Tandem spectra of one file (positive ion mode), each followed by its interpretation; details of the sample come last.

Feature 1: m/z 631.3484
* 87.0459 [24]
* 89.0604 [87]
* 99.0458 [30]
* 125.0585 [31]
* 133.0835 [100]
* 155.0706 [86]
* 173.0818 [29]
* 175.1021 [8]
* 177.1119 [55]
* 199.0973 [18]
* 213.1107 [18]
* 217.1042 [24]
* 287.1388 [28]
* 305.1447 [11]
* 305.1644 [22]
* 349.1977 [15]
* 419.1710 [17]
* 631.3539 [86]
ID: The ion is C28H55O15+. This ion alone may not settle the call. Eluted at 13.2 min.

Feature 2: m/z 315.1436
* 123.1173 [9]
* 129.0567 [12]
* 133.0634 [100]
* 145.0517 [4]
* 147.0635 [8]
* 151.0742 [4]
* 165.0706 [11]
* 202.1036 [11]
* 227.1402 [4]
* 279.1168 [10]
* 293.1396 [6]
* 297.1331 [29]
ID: Tentative formulas, best first: C16H19N4O3+ (score 0.36, explains 64%). Low-mass fragments fit 123.1173 C9H15+. Eluted at 13.3 min.

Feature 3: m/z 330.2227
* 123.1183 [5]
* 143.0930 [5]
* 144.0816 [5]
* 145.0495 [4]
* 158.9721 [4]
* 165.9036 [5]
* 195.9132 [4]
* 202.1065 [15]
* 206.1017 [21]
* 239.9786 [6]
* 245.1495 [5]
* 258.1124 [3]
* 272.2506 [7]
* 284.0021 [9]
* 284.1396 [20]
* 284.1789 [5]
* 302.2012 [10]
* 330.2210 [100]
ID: Low-mass fragments fit 144.0816 C10H10N+. Eluted at 13.3 min.

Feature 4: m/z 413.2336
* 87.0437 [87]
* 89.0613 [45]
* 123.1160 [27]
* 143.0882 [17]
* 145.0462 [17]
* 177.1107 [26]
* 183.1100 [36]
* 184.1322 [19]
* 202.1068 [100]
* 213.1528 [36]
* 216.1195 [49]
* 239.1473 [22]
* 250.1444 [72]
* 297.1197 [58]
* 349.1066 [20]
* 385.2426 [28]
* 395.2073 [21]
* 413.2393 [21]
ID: Mass differences fit CO to 385.2426. Low-mass fragments fit 123.1160 C9H15+, 87.0437 C4H7O2+. Eluted at 13.3 min.

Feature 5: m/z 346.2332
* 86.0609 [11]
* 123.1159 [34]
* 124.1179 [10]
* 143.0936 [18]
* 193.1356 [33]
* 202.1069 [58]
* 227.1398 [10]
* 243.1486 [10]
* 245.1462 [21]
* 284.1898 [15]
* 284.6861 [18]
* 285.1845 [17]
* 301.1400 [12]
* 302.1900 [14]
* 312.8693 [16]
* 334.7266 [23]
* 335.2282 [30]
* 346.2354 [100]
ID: Low-mass fragments fit 123.1159 C9H15+, 86.0609 C4H8NO+. Eluted at 13.3 min.

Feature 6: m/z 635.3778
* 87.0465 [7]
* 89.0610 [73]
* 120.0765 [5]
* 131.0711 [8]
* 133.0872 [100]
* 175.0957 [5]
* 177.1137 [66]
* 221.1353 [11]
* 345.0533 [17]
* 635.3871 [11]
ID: The ion is C28H59O15+. This scan alone may not settle the call. Eluted at 13.5 min.

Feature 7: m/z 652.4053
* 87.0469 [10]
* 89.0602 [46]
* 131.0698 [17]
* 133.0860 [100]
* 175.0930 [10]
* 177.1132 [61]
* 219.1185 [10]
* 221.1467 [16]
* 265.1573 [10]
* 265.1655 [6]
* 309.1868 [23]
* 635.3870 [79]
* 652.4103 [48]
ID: [M+NH4]+ of C28H58O15, probably HO-PEG14-OH, OCCOCCOCCOCCOCCOCCOCCOCCOCCOCCOCCOCCOCCOCCO. Likely class: Organooxygen compounds. Estimated probability 0.84. Eluted at 13.5 min.
Ranked candidates for C28H58O15 [M+NH4]+: HO-PEG14-OH, OCCOCCOCCOCCOCCOCCOCCOCCOCCOCCOCCOCCOCCOCCO 84%; none of these 16%
Annotated peaks: 89.0602 C4H9O2+ (*CCOCCO); 131.0698 C6H11O3+; 133.0860 C6H13O3+ (*CCOCCOCCO); 265.1573 C19H21O+; 265.1655 C12H25O6+ (*CCOCCOCCOCCOCCOCCO); 635.3870 C28H59O15+ loss of NH3; 652.4103 precursor

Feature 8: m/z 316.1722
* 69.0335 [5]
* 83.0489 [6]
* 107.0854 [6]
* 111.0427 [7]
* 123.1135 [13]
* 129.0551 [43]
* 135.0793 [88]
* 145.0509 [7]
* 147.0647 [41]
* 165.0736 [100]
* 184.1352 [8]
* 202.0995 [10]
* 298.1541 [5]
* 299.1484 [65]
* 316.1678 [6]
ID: Ion C15H26NO6+, likely [M+NH4]+ of C15H22O6; structure open. Estimated probability 0.95. Eluted at 13.6 min.
Annotated peaks: 69.0335 C4H5O+; 83.0489 C5H7O+; 107.0854 C8H11+; 129.0551 C6H9O3+; 135.0793 C9H11O+; 147.0647 C6H11O4+; 202.0995 C13H14O2+•; 299.1484 C15H23O6+ loss of NH3

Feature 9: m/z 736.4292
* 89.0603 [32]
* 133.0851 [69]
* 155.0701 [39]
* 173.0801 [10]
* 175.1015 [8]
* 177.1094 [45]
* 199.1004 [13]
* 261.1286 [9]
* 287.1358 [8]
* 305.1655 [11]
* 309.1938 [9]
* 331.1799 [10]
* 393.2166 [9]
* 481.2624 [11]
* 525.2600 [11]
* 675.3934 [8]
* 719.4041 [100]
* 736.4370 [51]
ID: Mass differences fit NH3 to 719.4041. Low-mass fragments fit 89.0603 C4H9O2+. Eluted at 13.6 min.

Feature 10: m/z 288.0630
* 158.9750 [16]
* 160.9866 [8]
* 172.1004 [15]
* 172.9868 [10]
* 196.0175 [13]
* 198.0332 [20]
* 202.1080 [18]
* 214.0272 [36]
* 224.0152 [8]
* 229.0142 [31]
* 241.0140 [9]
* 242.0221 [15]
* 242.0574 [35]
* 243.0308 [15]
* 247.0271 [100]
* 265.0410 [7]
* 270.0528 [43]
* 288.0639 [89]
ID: Tentative formulas, best first: C18H10NO3+ (score 0.78, explains 52%). The first would be C18H9NO3 as [M+H]+. Mass differences fit H2O to 270.0528, C2H6O to 242.0221. Eluted at 13.7 min.

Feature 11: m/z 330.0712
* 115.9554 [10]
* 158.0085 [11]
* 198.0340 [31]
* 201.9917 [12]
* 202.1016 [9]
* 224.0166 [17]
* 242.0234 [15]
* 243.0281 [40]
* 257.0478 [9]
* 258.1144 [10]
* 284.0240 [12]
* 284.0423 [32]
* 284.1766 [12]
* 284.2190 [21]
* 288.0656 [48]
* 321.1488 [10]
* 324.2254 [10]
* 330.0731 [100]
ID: Unknown. Eluted at 13.7 min.

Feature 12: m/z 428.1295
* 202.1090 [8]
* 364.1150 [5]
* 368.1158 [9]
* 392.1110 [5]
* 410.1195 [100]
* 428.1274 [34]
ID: Mass differences fit H2O to 410.1195. Eluted at 13.7 min.

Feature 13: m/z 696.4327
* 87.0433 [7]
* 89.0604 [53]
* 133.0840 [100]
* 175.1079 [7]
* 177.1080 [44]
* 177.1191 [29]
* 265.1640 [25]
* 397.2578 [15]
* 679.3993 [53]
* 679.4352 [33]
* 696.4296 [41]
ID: The ion is C30H66NO16+. Eluted at 13.7 min.

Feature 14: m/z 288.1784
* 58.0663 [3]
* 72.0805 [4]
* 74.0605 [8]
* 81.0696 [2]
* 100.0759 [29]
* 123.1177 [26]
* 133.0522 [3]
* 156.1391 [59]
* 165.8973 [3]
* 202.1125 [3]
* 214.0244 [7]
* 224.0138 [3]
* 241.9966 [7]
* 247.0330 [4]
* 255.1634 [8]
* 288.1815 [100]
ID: Ion C14H26NO5+, likely [M+H]+ of C14H25NO5; structure open. This scan alone may not settle the call. Estimated probability 0.86. Eluted at 13.8 min.
Ranked candidates for C14H25NO5 [M+H]+: COC(=O)CCC(=O)OC1CC(C)(C)N(O)C(C)(C)C1 7%; CC1(C)CC(OC(=O)CCCC(=O)O)CC(C)(C)N1O (in silico) 5%; CC(CC(=O)O)C(=O)OC1CC(C)(C)N(O)C(C)(C)C1 4%; none of these 84%
Annotated peaks: 72.0805 C4H10N+; 74.0605 C3H8NO+; 81.0696 C6H9+; 100.0759 C5H10NO+; 156.1391 C9H18NO+; 288.1815 precursor

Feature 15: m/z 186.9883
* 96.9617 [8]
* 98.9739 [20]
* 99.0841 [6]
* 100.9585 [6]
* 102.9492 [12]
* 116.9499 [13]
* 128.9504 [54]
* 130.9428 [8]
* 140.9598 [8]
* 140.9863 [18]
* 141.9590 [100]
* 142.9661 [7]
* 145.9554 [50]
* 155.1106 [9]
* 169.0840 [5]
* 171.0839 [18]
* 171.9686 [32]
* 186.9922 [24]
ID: Likely inorganic or metal-containing ion. Estimated probability 0.80. Eluted at 13.8 min.

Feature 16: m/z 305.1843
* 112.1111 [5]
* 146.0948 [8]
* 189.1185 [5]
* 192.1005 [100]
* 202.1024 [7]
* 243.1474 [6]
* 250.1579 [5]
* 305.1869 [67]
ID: Tentative formulas, best first: C17H25N2O3+ (score 0.25, explains 37%). Low-mass fragments fit 112.1111 C7H14N+. Eluted at 13.8 min.

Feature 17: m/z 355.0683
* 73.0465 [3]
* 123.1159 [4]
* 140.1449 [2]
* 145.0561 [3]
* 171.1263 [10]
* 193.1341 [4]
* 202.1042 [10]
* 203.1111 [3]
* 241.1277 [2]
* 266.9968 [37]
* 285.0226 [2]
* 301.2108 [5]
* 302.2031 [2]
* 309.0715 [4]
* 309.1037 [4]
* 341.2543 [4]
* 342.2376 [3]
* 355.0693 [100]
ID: Likely siloxane background ion. This scan alone may not settle the call. Estimated probability 0.89. Eluted at 13.8 min.

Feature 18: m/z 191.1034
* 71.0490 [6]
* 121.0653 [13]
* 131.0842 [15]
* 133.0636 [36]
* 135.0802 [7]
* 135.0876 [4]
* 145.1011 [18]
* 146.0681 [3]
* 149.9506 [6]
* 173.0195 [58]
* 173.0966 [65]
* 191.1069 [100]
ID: Ion C12H15O2+, likely [M+H]+ of C12H14O2; structure open. Estimated probability 0.75. Eluted at 13.8 min.
Annotated peaks: 71.0490 C4H7O+; 121.0653 C8H9O+ loss of C4H6O; 133.0636 C9H9O+ loss of C3H6O; 135.0802 C9H11O+ loss of C3H4O; 145.1011 C11H13+ loss of CH2O2; 173.0966 C12H13O+ loss of H2O; 191.1069 precursor

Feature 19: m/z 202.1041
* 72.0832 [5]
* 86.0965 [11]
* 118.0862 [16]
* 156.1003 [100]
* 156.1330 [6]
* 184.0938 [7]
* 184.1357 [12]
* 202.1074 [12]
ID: Mass differences fit CH2O2 to 156.1003. Low-mass fragments fit 118.0862 C5H12NO2+, 86.0965 C5H12N+. Eluted at 13.8 min.

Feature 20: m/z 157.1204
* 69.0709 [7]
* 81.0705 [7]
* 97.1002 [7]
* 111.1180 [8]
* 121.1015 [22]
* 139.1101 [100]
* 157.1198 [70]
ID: Mass differences fit H2O to 139.1101. Low-mass fragments fit 97.1002 C7H13+, 81.0705 C6H9+. Eluted at 13.9 min.

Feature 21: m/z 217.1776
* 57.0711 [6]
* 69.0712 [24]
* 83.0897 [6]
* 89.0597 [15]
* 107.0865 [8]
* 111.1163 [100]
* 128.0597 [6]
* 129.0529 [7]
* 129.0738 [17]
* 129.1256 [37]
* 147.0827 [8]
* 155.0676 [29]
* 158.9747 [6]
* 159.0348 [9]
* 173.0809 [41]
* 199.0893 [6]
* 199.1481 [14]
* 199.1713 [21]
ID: Ion formula probably C12H25O3+. This ion alone may not settle the call. Eluted at 13.9 min.

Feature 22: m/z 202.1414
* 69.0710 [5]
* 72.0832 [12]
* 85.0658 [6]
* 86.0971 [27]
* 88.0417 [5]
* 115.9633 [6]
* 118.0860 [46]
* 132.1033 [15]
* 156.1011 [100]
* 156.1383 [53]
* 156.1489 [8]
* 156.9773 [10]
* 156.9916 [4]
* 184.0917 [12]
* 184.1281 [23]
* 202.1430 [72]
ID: Ion C10H20NO3+, likely [M+H]+ of C10H19NO3; structure open. Likely class: Carboxylic acids and derivatives. This scan alone may not settle the call. Estimated probability 0.78. Eluted at 13.9 min.
Annotated peaks: 86.0971 C5H12N+; 118.0860 C5H12NO2+ loss of C5H8O; 156.1011 C8H14NO2+ loss of C2H6O; 156.1383 C9H18NO+ loss of CH2O2; 202.1430 precursor

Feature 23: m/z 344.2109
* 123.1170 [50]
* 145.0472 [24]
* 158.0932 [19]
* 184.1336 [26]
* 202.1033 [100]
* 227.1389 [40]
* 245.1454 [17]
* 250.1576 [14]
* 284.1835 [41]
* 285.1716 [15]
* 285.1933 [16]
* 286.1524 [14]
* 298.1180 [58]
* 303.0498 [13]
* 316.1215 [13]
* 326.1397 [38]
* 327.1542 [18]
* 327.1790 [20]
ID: Low-mass fragments fit 123.1170 C9H15+. Eluted at 13.9 min.

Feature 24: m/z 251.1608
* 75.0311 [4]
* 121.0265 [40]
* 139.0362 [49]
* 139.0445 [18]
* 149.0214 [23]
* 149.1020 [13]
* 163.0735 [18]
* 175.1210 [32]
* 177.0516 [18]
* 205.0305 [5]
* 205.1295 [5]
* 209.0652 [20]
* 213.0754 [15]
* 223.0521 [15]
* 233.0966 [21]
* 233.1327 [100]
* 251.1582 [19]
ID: Ion formula probably C15H23O3+. This scan alone may not settle the call. Much of the strong signal is not assigned to this ion. Eluted at 13.9 min.

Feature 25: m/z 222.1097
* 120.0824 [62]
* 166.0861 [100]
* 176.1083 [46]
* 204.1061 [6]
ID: Ion formula probably C12H16NO3+. This scan alone may not settle the call. Eluted at 14.0 min.

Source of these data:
Organism: Aspergillus sydowii
Acquired on: TripleTOF 5600
Material: culture supernatant
Time: 4 days
Treatment: 5.13 M NaCl
Method: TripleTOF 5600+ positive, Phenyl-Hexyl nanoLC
Strain: EXF-12860
Data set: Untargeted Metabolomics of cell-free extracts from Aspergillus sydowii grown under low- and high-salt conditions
